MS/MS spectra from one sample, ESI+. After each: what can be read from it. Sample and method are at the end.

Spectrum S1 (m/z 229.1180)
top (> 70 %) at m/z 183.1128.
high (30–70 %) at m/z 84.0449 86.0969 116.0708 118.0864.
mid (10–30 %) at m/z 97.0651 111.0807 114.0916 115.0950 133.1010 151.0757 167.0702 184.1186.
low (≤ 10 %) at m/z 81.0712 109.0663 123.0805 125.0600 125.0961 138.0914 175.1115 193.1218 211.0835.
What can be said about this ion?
[M+H]+ of C10H16N2O4; a weak lead is Pyroglutamylvaline, CC(C)C(NC(=O)C1CCC(=O)N1)C(=O)O or something close to it. Class: Carboxylic acids and derivatives. (p = 0.56). RT = 62 s.
Fragment ions: 183.1128: C9H15N2O2+; 167.0702: C9H11O3+; 151.0757: C9H11O2+; 138.0914: C8H12NO+; 125.0961: C8H13O+; 125.0600: C7H9O2+; 123.0805: C8H11O+; 118.0864: C5H12NO2+; 116.0708: C5H10NO2+; 114.0916: C6H12NO+; 111.0807: C7H11O+; 97.0651: C6H9O+; 86.0969: C5H12N+; 84.0449: C4H6NO+
Candidates for C10H16N2O4 [M+H]+, with the chance of each: Pyroglutamylvaline, CC(C)C(NC(=O)C1CCC(=O)N1)C(=O)O (56%); 3-(3,6-dioxo-5-propan-2-ylpiperazin-2-yl)propanoic acid, CC(C)C1NC(=O)C(CCC(=O)O)NC1=O (4%); other (40%)

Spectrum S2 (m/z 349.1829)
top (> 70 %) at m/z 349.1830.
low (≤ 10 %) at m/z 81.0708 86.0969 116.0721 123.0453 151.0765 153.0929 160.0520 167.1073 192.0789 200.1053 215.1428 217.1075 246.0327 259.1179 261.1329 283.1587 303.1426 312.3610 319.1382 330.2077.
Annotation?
Neutral losses: C2H6O to 303.1426. Low-mass fragments fit 167.1073 C10H15O2+, 86.0969 C5H12N+. RT = 77 s

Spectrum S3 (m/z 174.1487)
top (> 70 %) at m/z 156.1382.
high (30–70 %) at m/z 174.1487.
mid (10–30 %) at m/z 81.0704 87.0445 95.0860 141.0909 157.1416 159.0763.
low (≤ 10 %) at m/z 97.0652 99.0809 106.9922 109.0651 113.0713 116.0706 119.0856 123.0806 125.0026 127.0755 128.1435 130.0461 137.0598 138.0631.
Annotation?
C9H20NO2+; most likely C9H19NO2 as [M+H]+. No structure assigned. (p = 0.88). RT = 87 s.
Fragment ions: 174.1487: precursor; 156.1382: C9H18NO+; 128.1435: C8H18N+; 116.0706: C5H10NO2+; 97.0652: C6H9O+; 95.0860: C7H11+; 87.0445: C4H7O2+; 81.0704: C6H9+

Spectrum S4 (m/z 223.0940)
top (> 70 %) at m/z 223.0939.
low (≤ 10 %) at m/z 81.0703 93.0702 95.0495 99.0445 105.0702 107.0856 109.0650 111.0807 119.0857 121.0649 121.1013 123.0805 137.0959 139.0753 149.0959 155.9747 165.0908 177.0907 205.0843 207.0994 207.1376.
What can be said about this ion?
Tentative composition C10H16NaO4+. (p = 0.69). RT = 88 s.
Fragment ions: 223.0939: precursor; 205.0843: C10H14NaO3+; 165.0908: C10H13O2+; 149.0959: C10H13O+; 139.0753: C8H11O2+; 137.0959: C9H13O+; 123.0805: C8H11O+; 121.1013: C9H13+; 121.0649: C8H9O+; 119.0857: C9H11+; 111.0807: C7H11O+; 109.0650: C7H9O+; 107.0856: C8H11+; 105.0702: C8H9+; 99.0445: C5H7O2+; 95.0495: C6H7O+; 93.0702: C7H9+; 81.0703: C6H9+

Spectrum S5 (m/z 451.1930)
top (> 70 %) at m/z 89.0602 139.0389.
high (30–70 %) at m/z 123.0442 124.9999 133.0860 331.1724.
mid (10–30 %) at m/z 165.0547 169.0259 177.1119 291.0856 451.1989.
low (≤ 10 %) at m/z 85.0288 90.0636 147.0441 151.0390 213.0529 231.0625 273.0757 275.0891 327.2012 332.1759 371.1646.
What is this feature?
C16H36O12P+; most likely C16H35O12P as [M+H]+. No structure assigned. (p = 0.75). RT = 93 s.
Fragment ions: 451.1989: precursor; 327.2012: C14H31O8+; 275.0891: C8H20O8P+; 231.0625: C6H16O7P+; 213.0529: C6H14O6P+; 177.1119: C8H17O4+; 169.0259: C4H10O5P+; 165.0547: C9H9O3+; 151.0390: C8H7O3+; 147.0441: C9H7O2+; 139.0389: C7H7O3+; 124.9999: C2H6O4P+; 123.0442: C7H7O2+; 89.0602: C4H9O2+; 85.0288: C4H5O2+
Candidates for C16H35O12P [M+H]+, with the chance of each: O=P(O)(O)OCCOCCOCCOCCOCCOCCOCCOCCO (in silico) (17%); other (83%)

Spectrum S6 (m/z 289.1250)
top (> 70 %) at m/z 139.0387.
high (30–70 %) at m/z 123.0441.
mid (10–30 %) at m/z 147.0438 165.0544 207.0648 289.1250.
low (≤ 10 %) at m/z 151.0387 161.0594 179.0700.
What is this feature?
Low-mass fragments fit 123.0441 C7H7O2+. Formula candidates: C11H22NaO7+ (score 0.32, explains 81%). RT = 101 s

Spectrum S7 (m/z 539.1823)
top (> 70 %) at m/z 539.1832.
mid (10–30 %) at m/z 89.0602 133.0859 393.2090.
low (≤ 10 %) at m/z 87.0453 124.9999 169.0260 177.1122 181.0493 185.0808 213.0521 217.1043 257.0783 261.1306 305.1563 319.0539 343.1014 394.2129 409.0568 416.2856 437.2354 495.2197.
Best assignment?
Low-mass fragments fit 89.0602 C4H9O2+. RT = 106 s

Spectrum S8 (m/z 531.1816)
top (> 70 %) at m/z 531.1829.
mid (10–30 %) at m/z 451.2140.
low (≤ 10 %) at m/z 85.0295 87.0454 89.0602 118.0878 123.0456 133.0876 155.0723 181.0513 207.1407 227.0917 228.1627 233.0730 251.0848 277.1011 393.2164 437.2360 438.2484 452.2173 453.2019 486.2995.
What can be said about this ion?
Tentative composition C25H32NaO11+. Another ion of the same compound would help confirm this. RT = 119 s

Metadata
Source given for the study: drinking fountain
Instrument: Q Exactive
Preparation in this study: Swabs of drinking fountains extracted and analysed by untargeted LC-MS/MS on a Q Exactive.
Material: drinking fountain swab
Setting: public drinking fountain
Dataset: Wide MS Course Human Habitat Group 5
